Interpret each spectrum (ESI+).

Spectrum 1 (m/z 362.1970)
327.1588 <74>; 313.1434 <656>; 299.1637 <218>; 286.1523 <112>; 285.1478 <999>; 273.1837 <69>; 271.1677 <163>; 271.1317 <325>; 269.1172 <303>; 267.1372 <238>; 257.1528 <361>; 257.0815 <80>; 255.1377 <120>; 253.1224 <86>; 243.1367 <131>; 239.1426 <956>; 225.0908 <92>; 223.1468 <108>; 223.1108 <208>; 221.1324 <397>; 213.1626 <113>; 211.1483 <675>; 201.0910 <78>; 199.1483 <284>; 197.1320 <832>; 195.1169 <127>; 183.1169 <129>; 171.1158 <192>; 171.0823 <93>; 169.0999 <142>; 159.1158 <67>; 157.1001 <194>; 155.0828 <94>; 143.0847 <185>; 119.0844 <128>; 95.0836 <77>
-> Likely calcium adduct ion: CaC16H34O6+. It comes off at 2.6 min.

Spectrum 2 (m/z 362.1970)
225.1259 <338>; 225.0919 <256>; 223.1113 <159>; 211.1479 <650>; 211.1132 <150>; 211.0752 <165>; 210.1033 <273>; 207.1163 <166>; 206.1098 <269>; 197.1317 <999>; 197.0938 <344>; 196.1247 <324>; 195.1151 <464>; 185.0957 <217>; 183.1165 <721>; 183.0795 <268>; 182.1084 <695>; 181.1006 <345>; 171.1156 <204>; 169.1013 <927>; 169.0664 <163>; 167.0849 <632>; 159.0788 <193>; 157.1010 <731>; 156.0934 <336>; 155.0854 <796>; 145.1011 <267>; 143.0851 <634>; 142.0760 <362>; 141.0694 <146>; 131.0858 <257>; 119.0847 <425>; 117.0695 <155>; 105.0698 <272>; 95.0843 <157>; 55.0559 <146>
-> Likely calcium adduct ion: CaC16H34O6+. It comes off at 2.6 min.

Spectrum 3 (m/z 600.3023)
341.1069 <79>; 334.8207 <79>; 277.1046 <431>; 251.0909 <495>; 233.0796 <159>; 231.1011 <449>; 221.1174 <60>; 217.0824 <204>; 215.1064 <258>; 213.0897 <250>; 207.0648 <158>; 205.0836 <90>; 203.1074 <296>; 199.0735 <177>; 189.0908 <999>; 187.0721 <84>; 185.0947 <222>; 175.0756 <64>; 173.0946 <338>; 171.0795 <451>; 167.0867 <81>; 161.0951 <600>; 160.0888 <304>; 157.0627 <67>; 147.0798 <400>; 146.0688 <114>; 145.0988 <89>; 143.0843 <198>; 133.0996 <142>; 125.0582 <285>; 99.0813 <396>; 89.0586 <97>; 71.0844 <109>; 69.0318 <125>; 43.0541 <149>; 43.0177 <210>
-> Likely formula C29H42O12 ([M+NH4]+, ion C29H46NO12+). A better scan would help confirm this. It comes off at 2.6 min.
Peaks:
341.1069: C12H21O11+
251.0909: C13H15O5+
233.0796: C13H13O4+
231.1011: C14H15O3+
221.1174: C13H17O3+
215.1064: C14H15O2+
213.0897: C14H13O2+
207.0648: C11H11O4+
189.0908: C12H13O2+
185.0947: C13H13O+
175.0756: C11H11O2+
171.0795: C12H11O+
161.0951: C11H13O+
160.0888: C11H12O+•
147.0798: C10H11O+
143.0843: C11H11+
89.0586: C4H9O2+
71.0844: C5H11+
43.0541: C3H7+
43.0177: C2H3O+

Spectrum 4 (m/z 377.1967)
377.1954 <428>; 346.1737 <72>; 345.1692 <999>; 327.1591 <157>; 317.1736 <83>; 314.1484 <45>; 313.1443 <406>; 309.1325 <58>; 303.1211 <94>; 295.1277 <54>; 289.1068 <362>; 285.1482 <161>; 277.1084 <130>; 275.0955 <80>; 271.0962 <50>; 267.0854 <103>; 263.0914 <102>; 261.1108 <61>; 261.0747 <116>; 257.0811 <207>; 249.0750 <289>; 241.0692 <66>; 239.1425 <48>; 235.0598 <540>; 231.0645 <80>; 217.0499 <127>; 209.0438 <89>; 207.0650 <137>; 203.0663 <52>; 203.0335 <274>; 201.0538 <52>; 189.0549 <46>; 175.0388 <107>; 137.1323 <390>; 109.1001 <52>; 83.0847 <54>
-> Best ion formula, uncertain: C21H29O6+. A better scan would help confirm this. It comes off at 2.6 min.
Peaks:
377.1954: C21H29O6+ (precursor)
345.1692: C20H25O5+
327.1591: C20H23O4+
317.1736: C19H25O4+
313.1443: C19H21O4+
309.1325: C16H21O6+
303.1211: C17H19O5+
289.1068: C16H17O5+
285.1482: C18H21O3+
267.0854: C13H15O6+
263.0914: C14H15O5+
261.1108: C15H17O4+
261.0747: C14H13O5+
249.0750: C13H13O5+
241.0692: C11H13O6+
239.1425: C17H19O+
235.0598: C12H11O5+
231.0645: C13H11O4+
217.0499: C12H9O4+
209.0438: C10H9O5+
207.0650: C11H11O4+
203.0335: C11H7O4+
201.0538: C12H9O3+
189.0549: C11H9O3+
175.0388: C10H7O3+
137.1323: C10H17+
109.1001: C8H13+
83.0847: C6H11+

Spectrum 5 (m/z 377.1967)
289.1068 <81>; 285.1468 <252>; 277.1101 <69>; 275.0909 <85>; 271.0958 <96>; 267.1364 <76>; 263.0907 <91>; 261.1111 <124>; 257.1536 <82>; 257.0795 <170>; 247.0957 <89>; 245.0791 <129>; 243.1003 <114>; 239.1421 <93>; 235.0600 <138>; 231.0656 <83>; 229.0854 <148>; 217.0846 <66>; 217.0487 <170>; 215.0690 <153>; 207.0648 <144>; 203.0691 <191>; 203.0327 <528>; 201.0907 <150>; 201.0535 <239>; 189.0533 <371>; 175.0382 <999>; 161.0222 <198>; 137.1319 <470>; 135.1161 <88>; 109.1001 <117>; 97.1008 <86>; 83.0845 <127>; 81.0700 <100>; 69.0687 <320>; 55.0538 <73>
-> Best ion formula, uncertain: C21H29O6+. A better scan would help confirm this. It comes off at 2.6 min.
Peaks:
289.1068: C16H17O5+
285.1468: C18H21O3+
275.0909: C15H15O5+
267.1364: C18H19O2+
263.0907: C14H15O5+
261.1111: C15H17O4+
257.1536: C17H21O2+
247.0957: C14H15O4+
245.0791: C14H13O4+
243.1003: C15H15O3+
239.1421: C17H19O+
235.0600: C12H11O5+
231.0656: C13H11O4+
229.0854: C14H13O3+
217.0846: C13H13O3+
217.0487: C12H9O4+
215.0690: C13H11O3+
207.0648: C11H11O4+
203.0691: C12H11O3+
203.0327: C11H7O4+
201.0907: C13H13O2+
201.0535: C12H9O3+
189.0533: C11H9O3+
175.0382: C10H7O3+
161.0222: C9H5O3+
137.1319: C10H17+
135.1161: C10H15+
109.1001: C8H13+
97.1008: C7H13+
83.0845: C6H11+
81.0700: C6H9+
69.0687: C5H9+
55.0538: C4H7+

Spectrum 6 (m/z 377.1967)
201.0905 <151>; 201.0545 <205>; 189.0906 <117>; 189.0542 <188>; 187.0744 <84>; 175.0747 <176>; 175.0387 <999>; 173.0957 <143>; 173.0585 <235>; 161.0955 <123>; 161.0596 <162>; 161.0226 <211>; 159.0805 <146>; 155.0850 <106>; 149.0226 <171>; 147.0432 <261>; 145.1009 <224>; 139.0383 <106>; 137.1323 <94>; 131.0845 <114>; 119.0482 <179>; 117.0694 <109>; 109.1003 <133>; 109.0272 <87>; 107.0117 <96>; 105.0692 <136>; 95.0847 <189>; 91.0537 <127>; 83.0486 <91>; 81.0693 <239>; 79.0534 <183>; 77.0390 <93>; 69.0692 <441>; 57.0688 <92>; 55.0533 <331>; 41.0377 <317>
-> Best ion formula, uncertain: C21H29O6+. A better scan would help confirm this. It comes off at 2.6 min.
Peaks:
201.0905: C13H13O2+
201.0545: C12H9O3+
189.0906: C12H13O2+
189.0542: C11H9O3+
187.0744: C12H11O2+
175.0747: C11H11O2+
175.0387: C10H7O3+
173.0957: C12H13O+
173.0585: C11H9O2+
161.0955: C11H13O+
161.0596: C10H9O2+
161.0226: C9H5O3+
159.0805: C11H11O+
155.0850: C12H11+
149.0226: C8H5O3+
147.0432: C9H7O2+
145.1009: C11H13+
139.0383: C7H7O3+
137.1323: C10H17+
131.0845: C10H11+
119.0482: C8H7O+
117.0694: C9H9+
109.1003: C8H13+
109.0272: C6H5O2+
105.0692: C8H9+
95.0847: C7H11+
91.0537: C7H7+
83.0486: C5H7O+
81.0693: C6H9+
79.0534: C6H7+
77.0390: C6H5+
69.0692: C5H9+
57.0688: C4H9+
55.0533: C4H7+
41.0377: C3H5+

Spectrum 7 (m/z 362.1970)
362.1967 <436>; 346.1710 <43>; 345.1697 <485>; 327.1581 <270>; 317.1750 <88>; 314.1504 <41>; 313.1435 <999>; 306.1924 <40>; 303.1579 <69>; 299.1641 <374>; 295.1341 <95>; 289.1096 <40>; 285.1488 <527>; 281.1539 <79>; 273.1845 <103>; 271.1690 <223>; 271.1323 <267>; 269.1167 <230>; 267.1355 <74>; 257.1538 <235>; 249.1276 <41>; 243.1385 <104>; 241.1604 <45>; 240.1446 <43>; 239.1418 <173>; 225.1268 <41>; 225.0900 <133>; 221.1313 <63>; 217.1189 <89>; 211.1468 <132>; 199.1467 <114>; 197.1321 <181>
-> Likely calcium adduct ion: CaC16H34O6+. It comes off at 2.7 min.

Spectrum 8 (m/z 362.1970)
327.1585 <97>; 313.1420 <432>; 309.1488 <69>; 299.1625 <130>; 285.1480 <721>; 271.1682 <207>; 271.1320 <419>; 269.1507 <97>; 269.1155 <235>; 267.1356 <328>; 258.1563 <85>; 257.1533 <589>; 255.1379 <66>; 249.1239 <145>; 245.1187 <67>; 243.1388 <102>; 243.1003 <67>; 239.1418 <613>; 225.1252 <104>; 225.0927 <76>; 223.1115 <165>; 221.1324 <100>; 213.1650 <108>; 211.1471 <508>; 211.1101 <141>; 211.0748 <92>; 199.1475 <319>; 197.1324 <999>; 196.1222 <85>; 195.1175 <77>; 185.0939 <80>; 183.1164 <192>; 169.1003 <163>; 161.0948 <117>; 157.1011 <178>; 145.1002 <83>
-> Likely calcium adduct ion: CaC16H34O6+. It comes off at 2.7 min.

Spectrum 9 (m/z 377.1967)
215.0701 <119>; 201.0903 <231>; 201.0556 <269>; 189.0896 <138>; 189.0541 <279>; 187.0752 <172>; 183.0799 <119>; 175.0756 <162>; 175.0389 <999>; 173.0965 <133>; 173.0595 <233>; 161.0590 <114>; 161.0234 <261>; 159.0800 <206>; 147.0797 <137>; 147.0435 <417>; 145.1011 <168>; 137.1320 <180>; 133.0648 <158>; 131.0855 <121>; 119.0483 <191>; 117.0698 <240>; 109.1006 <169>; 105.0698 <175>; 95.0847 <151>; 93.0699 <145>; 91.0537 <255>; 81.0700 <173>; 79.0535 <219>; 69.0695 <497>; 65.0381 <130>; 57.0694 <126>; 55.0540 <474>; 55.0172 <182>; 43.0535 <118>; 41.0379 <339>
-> Best ion formula, uncertain: C21H29O6+. A better scan would help confirm this. It comes off at 2.7 min.
Peaks:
215.0701: C13H11O3+
201.0903: C13H13O2+
189.0896: C12H13O2+
189.0541: C11H9O3+
187.0752: C12H11O2+
183.0799: C13H11O+
175.0756: C11H11O2+
175.0389: C10H7O3+
173.0965: C12H13O+
173.0595: C11H9O2+
161.0590: C10H9O2+
161.0234: C9H5O3+
159.0800: C11H11O+
147.0797: C10H11O+
147.0435: C9H7O2+
145.1011: C11H13+
137.1320: C10H17+
133.0648: C9H9O+
131.0855: C10H11+
119.0483: C8H7O+
117.0698: C9H9+
109.1006: C8H13+
105.0698: C8H9+
95.0847: C7H11+
93.0699: C7H9+
91.0537: C7H7+
81.0700: C6H9+
79.0535: C6H7+
69.0695: C5H9+
65.0381: C5H5+
57.0694: C4H9+
55.0540: C4H7+
55.0172: C3H3O+
43.0535: C3H7+
41.0379: C3H5+

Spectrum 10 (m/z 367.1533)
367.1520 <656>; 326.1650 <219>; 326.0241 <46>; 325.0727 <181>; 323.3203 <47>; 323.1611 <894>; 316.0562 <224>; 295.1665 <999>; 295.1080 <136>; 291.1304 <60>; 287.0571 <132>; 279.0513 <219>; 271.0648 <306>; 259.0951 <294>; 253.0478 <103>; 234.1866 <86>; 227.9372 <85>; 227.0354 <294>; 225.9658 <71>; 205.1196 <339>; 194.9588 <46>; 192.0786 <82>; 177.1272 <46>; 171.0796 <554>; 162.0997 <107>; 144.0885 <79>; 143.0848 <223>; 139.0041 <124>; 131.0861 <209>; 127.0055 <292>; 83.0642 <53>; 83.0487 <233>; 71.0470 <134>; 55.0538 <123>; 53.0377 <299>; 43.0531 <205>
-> Best ion formula, uncertain: C20H24NaO5+. A better scan would help confirm this. It comes off at 2.7 min.
Peaks:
367.1520: C20H24NaO5+ (precursor)
323.1611: C19H24NaO3+
295.1665: C18H24NaO2+
259.0951: C15H15O4+
205.1196: C11H18NaO2+
177.1272: C12H17O+
171.0796: C12H11O+
143.0848: C11H11+
131.0861: C10H11+
83.0487: C5H7O+
55.0538: C4H7+
53.0377: C4H5+
43.0531: C3H7+

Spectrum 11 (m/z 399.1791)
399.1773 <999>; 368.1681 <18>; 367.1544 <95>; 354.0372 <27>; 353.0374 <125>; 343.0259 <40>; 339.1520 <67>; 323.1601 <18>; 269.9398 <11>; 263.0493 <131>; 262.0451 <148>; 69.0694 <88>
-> Best ion formula, uncertain: C21H28NaO6+. A better scan would help confirm this. It comes off at 2.7 min.

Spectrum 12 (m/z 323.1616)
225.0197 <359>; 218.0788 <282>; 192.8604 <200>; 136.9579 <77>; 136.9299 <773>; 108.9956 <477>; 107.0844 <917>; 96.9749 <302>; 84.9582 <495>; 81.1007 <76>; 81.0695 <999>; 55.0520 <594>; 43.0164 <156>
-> The ion is C19H24NaO3+. This ion alone may not settle the call. Much of the strong signal is not assigned to this ion. It comes off at 2.7 min.

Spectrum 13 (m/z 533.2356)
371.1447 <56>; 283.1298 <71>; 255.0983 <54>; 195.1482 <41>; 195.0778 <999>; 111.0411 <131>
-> The ion is C26H38NaO10+. A better scan would help confirm this. It comes off at 2.7 min.
Peaks:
371.1447: C19H24NaO6+
283.1298: C16H20NaO3+
255.0983: C14H16NaO3+
195.0778: C12H12NaO+
111.0411: C4H8NaO2+

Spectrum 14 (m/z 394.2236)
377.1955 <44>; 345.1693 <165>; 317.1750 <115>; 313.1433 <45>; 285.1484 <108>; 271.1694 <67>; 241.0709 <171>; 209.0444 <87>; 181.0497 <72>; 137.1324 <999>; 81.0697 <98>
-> Best ion formula, uncertain: C21H32NO6+. It comes off at 2.8 min.
Peaks:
377.1955: C21H29O6+
345.1693: C20H25O5+
317.1750: C19H25O4+
313.1433: C19H21O4+
285.1484: C18H21O3+
271.1694: C18H23O2+
241.0709: C11H13O6+
209.0444: C10H9O5+
181.0497: C9H9O4+
137.1324: C10H17+
81.0697: C6H9+

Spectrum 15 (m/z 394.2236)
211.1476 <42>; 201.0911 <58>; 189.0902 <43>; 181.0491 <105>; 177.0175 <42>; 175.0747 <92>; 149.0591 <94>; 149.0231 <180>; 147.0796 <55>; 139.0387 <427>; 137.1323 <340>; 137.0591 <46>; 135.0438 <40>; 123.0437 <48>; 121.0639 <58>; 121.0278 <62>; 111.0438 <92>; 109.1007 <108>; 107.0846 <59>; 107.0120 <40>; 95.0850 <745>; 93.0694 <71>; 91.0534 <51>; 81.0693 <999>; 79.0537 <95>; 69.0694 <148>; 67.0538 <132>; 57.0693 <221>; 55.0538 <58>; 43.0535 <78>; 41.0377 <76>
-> Best ion formula, uncertain: C21H32NO6+. This ion alone may not settle the call. It comes off at 2.8 min.
Peaks:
211.1476: C16H19+
201.0911: C13H13O2+
189.0902: C12H13O2+
181.0491: C9H9O4+
177.0175: C9H5O4+
175.0747: C11H11O2+
149.0591: C9H9O2+
149.0231: C8H5O3+
147.0796: C10H11O+
139.0387: C7H7O3+
137.1323: C10H17+
137.0591: C8H9O2+
135.0438: C8H7O2+
123.0437: C7H7O2+
121.0639: C8H9O+
121.0278: C7H5O2+
111.0438: C6H7O2+
109.1007: C8H13+
107.0846: C8H11+
95.0850: C7H11+
93.0694: C7H9+
91.0534: C7H7+
81.0693: C6H9+
79.0537: C6H7+
69.0694: C5H9+
67.0538: C5H7+
57.0693: C4H9+
55.0538: C4H7+
43.0535: C3H7+
41.0377: C3H5+

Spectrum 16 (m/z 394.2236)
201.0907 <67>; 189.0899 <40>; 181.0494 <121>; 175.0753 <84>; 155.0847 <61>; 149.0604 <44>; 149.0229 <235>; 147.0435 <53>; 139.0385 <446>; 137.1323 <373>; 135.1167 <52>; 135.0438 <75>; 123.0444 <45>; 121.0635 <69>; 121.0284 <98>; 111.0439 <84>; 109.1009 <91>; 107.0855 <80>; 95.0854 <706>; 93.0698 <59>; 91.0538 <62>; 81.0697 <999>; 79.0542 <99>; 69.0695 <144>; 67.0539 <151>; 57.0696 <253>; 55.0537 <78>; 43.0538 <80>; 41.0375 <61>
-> Tentative formulas, best first: C21H32NO6+ (97% of fragment height). Under C21H32NO6+: fragment formulas: 201.0907 C13H13O2+, 189.0899 C12H13O2+, 181.0494 C9H9O4+, 175.0753 C11H11O2+, 155.0847 C12H11+, 149.0229 C8H5O3+, 147.0435 C9H7O2+, 139.0385 C7H7O3+, 137.1323 C10H17+, 135.1167 C10H15+, 135.0438 C8H7O2+, 123.0444 C7H7O2+, 121.0284 C7H5O2+, 111.0439 C6H7O2+, 109.1009 C8H13+, 107.0855 C8H11+, 95.0854 C7H11+, 93.0698 C7H9+, 91.0538 C7H7+, 81.0697 C6H9+, 79.0542 C6H7+, 69.0695 C5H9+, 67.0539 C5H7+, 57.0696 C4H9+, 55.0537 C4H7+, 43.0538 C3H7+, 41.0375 C3H5+. It comes off at 2.9 min.

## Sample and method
Organism: Thapsia garganica
Preparation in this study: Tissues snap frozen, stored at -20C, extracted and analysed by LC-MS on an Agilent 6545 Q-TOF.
Study: Thapsia Chemical Defense
